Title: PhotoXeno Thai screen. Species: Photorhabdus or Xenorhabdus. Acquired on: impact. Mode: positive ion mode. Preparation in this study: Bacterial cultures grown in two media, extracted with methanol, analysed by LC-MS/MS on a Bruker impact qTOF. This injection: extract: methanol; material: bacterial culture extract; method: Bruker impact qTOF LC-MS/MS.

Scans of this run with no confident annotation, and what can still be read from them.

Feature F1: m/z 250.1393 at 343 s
> 30 %: 103.054 [C8H7+], 105.036, 107.048 [C7H7O+], 115.052 [C9H7+], 130.065 [C9H8N+], 131.049 [C9H7O+], 133.065 [C9H9O+], 145.063 [C10H9O+], 147.043 [C9H7O2+], 148.073, 149.059 [C9H9O2+], 151.036 [C8H7O3+], 162.054 [C9H8NO2+], 176.070 [C10H10NO2+], 190.086 [C11H12NO2+], 232.134 [C14H18NO2+]
5–30 %: 148.039 [C8H6NO2+], 152.141 [C10H18N+]
Call: Composition C14H20NO3+; not identified further. This scan alone may not settle the call. Confidence 0.93.

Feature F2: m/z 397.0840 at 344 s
> 30 %: 157.064 [C11H9O+]
5–30 %: 128.062, 129.069 [C10H9+], 158.068
≤ 5 %: 276.068
Call: Tentative composition C17H21N2O5S2+. Confidence 0.61.
Possible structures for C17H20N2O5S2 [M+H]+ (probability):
  NC(CSSCC(NC(=O)C=CC=Cc1ccccc1)C(=O)O)C(=O)O (in silico) (0.16)
  not listed (0.84)

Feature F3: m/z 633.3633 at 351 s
> 30 %: 133.085 [C6H13O3+], 177.112 [C8H17O4+]
5–30 %: 95.048 [C6H7O+], 113.058 [C6H9O2+], 131.070 [C6H11O3+], 134.089, 155.070 [C8H11O3+], 195.123 [C8H19O5+], 199.097 [C10H15O4+], 221.139 [C10H21O5+], 239.149 [C10H23O6+], 243.123 [C12H19O5+], 283.175 [C12H27O7+], 287.149 [C14H23O6+], 327.201 [C14H31O8+], 331.175 [C16H27O7+], 371.228 [C16H35O9+], 633.367 [C28H57O15+ (precursor)]
Call: Tentative composition C28H57O15+. This scan alone may not settle the call. Confidence 0.70.
Possible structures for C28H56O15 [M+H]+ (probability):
  COC(=O)CCOCCOCCOCCOCCOCCOCCOCCOCCOCCOCCOCCOCCO (0.27)
  CC(=O)OCCOCCOCCOCCOCCOCCOCCOCCOCCOCCOCCOCCOCCO (0.07)
  not listed (0.66)

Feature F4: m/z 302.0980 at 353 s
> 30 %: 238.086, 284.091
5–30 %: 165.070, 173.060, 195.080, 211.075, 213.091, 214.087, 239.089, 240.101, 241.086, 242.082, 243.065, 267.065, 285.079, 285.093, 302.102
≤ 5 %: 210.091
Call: Reads as metal adduct ion. Confidence 0.71.

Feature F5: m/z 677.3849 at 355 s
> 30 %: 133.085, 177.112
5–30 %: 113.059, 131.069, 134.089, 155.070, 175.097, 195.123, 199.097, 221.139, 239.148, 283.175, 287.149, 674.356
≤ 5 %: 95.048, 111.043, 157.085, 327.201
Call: Candidate ion formulas, none certain: C37H57O11+, score 0.22.

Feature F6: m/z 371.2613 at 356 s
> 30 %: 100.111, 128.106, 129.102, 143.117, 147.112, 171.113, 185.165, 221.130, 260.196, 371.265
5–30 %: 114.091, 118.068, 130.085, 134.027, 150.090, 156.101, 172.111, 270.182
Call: Low-mass fragments fit 100.111 C6H14N+.

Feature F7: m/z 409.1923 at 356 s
> 30 %: 159.044 [C10H7O2+], 215.107 [C14H15O2+], 232.133 [C14H18NO2+], 250.144 [C14H20NO3+]
5–30 %: 100.038 [C4H6NO2+], 133.064 [C9H9O+], 142.049 [C6H8NO3+], 149.059 [C9H9O2+], 160.060 [C6H10NO4+], 176.071 [C10H10NO2+], 216.110, 233.117 [C14H17O3+], 233.136, 251.147, 374.160 [C20H24NO6+], 391.186 [C20H27N2O6+], 407.181, 409.196 [C20H29N2O7+ (precursor)]
Call: C20H29N2O7+; most likely C20H28N2O7 as [M+H]+. No structure assigned. Confidence 0.84.
Possible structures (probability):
  Bacillcoumacin B, CC(=O)NCC(O)C(O)C(=O)NC(CC(C)C)C1Cc2cccc(O)c2C(=O)O1 as [M+H]+ (0.06)
  Bacillcoumacin D, CC(C)CC(NC(=O)C(O)C1CCC(=O)O1)C1Cc2cccc(O)c2C(=O)O1 as [M+NH4]+ (0.04)
  not listed (0.90)

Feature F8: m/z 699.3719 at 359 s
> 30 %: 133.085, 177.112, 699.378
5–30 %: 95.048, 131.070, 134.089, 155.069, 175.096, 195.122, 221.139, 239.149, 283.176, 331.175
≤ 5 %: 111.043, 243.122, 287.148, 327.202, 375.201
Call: Candidate ion formulas, none certain: C32H59O16+, score 0.29; C39H55O11+, score 0.15.

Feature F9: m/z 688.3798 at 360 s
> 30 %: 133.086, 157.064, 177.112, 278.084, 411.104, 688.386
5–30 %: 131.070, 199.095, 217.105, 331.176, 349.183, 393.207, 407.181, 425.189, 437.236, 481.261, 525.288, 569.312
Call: Candidate ion formulas, none certain: C41H54NO8+, score 0.14.

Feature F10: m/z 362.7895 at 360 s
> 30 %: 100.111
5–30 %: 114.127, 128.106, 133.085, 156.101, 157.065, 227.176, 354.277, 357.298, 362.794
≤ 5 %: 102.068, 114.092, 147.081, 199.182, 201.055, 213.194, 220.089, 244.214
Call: Low-mass fragments fit 114.127 C7H16N+, 100.111 C6H14N+.

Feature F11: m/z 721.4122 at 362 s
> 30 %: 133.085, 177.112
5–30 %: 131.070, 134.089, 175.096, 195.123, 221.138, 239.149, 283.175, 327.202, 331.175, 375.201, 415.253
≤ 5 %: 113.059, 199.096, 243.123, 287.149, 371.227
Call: Candidate ion formulas, none certain: C39H61O12+, score 0.20.

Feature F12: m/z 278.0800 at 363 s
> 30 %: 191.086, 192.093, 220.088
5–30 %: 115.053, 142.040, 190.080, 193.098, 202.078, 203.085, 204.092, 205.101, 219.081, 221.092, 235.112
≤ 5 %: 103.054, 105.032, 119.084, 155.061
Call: Reads as calcium adduct ion (CaC13H18O4+). Confidence 0.57.

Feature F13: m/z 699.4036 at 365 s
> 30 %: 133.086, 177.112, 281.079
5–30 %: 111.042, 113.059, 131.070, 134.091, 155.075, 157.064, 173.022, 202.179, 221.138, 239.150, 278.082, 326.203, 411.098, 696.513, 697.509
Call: Candidate ion formulas, none certain: C42H53F2N4O3+, score 0.34.

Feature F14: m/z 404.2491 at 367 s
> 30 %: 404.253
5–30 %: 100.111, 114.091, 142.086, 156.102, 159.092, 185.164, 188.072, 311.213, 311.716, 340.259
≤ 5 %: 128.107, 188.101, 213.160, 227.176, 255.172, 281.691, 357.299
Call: Low-mass fragments fit 100.111 C6H14N+.

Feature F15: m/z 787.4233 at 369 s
> 30 %: 787.428 [C36H67O18+ (precursor)]
5–30 %: 133.085 [C6H13O3+], 177.112 [C8H17O4+], 784.947
≤ 5 %: 113.059 [C6H9O2+], 131.070 [C6H11O3+], 134.089, 155.070 [C8H11O3+], 175.096 [C8H15O4+], 221.137 [C10H21O5+], 265.164 [C12H25O6+], 393.209 [C18H33O9+], 404.253, 525.289 [C24H45O12+], 776.436, 776.940, 784.418, 785.450
Call: Tentative composition C36H67O18+. Confidence 0.77.

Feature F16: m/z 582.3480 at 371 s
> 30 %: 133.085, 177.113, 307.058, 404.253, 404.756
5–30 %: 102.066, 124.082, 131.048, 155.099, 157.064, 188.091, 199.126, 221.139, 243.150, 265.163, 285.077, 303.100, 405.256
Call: Candidate ion formulas, none certain: C31H53NO7P+, score 0.08.

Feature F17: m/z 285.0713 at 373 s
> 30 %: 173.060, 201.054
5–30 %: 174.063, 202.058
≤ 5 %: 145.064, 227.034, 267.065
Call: Candidate ion formulas, none certain: C14H14NaO5+, score 0.26.

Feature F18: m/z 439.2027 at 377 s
> 30 %: 133.086 [C6H13O3+], 157.064 [C11H9O+], 159.044 [C10H7O2+], 229.122 [C15H17O2+], 246.149 [C15H20NO2+], 264.160 [C15H22NO3+], 439.207 [C21H31N2O8+ (precursor)]
5–30 %: 102.067, 129.069 [C10H9+], 149.059 [C9H9O2+], 176.072 [C10H10NO2+], 188.071 [C11H10NO2+], 190.086 [C11H12NO2+], 232.133 [C14H18NO2+], 247.135, 274.071, 421.198 [C21H29N2O7+], 422.183 [C21H28NO8+]
Call: C21H31N2O8+; most likely C21H30N2O8 as [M+H]+. No structure assigned. Confidence 0.86.
Possible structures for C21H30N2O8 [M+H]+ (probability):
  COc1cccc2c1C(=O)OC(C(CC(C)C)NC(=O)C(O)C(O)C(N)CC(=O)O)C2 (0.22)
  not listed (0.78)

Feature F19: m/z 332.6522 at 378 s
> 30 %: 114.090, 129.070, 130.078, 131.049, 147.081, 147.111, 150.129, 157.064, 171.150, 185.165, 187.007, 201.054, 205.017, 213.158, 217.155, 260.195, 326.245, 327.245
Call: No annotation.

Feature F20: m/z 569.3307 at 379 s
> 30 %: 133.085, 177.112
5–30 %: 131.070 [C6H11O3+], 134.089, 175.096, 195.123, 221.139, 239.149, 265.165, 283.175 [C13H23N4O3+], 285.077, 307.060, 327.203, 371.227, 415.253, 566.281, 567.218, 569.335 [C31H45N4O6+ (precursor)]
Call: Tentative composition C31H45N4O6+. Another ion of the same compound would help confirm this. Confidence 0.63.

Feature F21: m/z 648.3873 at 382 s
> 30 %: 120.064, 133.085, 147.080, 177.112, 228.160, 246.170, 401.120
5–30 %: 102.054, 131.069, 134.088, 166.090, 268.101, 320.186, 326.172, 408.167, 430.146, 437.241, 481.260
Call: Low-mass fragments fit 120.064 C4H10NO3+, 102.054 C4H8NO2+.

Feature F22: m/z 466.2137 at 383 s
> 30 %: 215.106 [C14H15O2+], 232.133 [C14H18NO2+], 250.144 [C14H20NO3+], 371.160 [C20H23N2O5+], 449.191 [C22H29N2O8+]
5–30 %: 97.027 [C5H5O2+], 123.007, 140.034 [C6H6NO3+], 149.059 [C9H9O2+], 159.044 [C10H7O2+], 216.110, 217.082 [C8H13N2O5+], 233.117 [C14H17O3+], 372.147, 390.154 [C20H24NO7+], 407.181 [C20H27N2O7+], 448.207 [C22H30N3O7+], 450.195
Call: [M+NH4]+ of C22H28N2O8; a weak lead is CC(=O)NC1CC(=O)OC1C(O)C(=O)NC(CC(C)C)C1Cc2cccc(O)c2C(=O)O1 or something close to it. Confidence 0.51.
Possible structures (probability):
  CC(=O)NC1CC(=O)OC1C(O)C(=O)NC(CC(C)C)C1Cc2cccc(O)c2C(=O)O1 as [M+NH4]+ (0.38)
  CC(=O)NC(CC(N)=O)C(O)C(O)C(=O)NC(CC(C)C)C1Cc2cccc(O)c2C(=O)O1 as [M+H]+ (0.14)
  not listed (0.48)

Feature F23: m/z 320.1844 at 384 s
> 30 %: 102.054 [C4H8NO2+], 147.117 [C11H15+], 213.131 [C12H21OS+], 231.141 [C12H23O2S+], 256.173 [C14H26NOS+], 302.178 [C15H28NO3S+]
5–30 %: 95.084 [C7H11+], 105.069 [C8H9+], 119.084 [C9H11+], 121.100 [C9H13+], 123.116 [C9H15+], 149.131 [C11H17+], 155.042, 165.127 [C11H17O+], 232.145, 257.159, 274.184 [C14H28NO2S+], 303.162 [C15H27O4S+]
Call: C15H30NO4S+; most likely C15H29NO4S as [M+H]+. No structure assigned. Confidence 0.81.
Possible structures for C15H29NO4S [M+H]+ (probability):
  NC(CCSCCCCCCCCCCC(=O)O)C(=O)O (in silico) (0.11)
  NC(CSCCCCCCCCCCCC(=O)O)C(=O)O (in silico) (0.04)
  not listed (0.85)

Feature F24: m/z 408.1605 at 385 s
> 30 %: 159.044 [C10H7O2+], 215.106 [C14H15O2+]
5–30 %: 100.111 [C6H14N+], 114.091 [C6H12NO+], 128.106 [C7H14NO+], 133.063 [C9H9O+], 142.086 [C7H12NO2+], 156.103, 158.045 [C6H8NO4+], 160.046, 173.096 [C12H13O+], 176.055 [C6H10NO5+], 197.094 [C14H13O+], 198.111 [C10H16NO3+], 216.111, 226.106 [C11H16NO4+], 232.133 [C14H18NO2+], 233.116 [C14H17O3+]
Call: Tentative composition C20H26NO8+. Confidence 0.71.
Possible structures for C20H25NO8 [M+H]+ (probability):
  CC(C)CC(NC(=O)C(O)C1OC(=O)CC1O)C1Cc2cccc(O)c2C(=O)O1 (in silico) (0.15)
  not listed (0.85)

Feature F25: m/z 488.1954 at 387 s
> 30 %: 102.066 [C3H8N3O+], 124.079, 133.085 [C6H13O3+]
5–30 %: 111.071, 131.070 [C6H11O3+], 146.094, 155.099, 177.112 [C8H17O4+]
≤ 5 %: 113.059, 134.089, 144.077, 161.107 [C10H13N2+], 166.090, 168.106, 170.082, 175.097, 276.127
Call: C22H31N3NaO8+; most likely C22H31N3O8 as [M+Na]+. No structure assigned. Another ion of the same compound would help confirm this. Confidence 0.81.
